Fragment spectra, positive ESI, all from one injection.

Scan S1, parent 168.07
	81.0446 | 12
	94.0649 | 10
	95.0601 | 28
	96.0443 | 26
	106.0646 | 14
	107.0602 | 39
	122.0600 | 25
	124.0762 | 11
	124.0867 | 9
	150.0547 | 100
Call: Fragments with one fitting formula: 107.0602 C6H7N2+, 106.0646 C7H8N+, 95.0601 C5H7N2+, 94.0649 C6H8N+. No formula scored well. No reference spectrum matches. It comes off at 7.9 min.

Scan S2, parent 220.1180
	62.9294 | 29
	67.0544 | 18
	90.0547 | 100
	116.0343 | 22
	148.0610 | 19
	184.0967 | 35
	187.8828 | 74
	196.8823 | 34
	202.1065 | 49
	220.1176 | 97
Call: Fragments with one fitting formula: 116.0343 C4H6NO3+, 90.0547 C3H8NO2+, 67.0544 C5H7+. No formula scored well. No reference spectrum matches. It comes off at 7.9 min.

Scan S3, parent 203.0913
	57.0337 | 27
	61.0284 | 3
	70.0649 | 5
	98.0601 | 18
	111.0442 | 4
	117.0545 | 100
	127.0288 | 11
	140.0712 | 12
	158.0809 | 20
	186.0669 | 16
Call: Fragments with one fitting formula: 158.0809 C7H12NO3+, 117.0545 C5H9O3+, 98.0601 C5H8NO+, 57.0337 C3H5O+. No formula scored well. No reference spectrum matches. It comes off at 7.9 min.

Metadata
Organism or sample type: Homo sapiens
Acquired on: Q Exactive
Preparation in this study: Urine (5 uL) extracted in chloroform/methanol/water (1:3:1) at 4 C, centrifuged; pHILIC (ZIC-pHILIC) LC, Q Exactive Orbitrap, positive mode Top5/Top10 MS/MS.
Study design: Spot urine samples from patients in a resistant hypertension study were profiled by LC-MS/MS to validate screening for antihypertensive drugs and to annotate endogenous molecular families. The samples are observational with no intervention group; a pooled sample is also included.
Extract: chloroform/methanol/water (1:3:1)
Method: pHILIC, Q Exactive, positive mode MS/MS
Material: urine
Clinical group: resistant hypertension patients
Smoking: ExSmoker
Dataset: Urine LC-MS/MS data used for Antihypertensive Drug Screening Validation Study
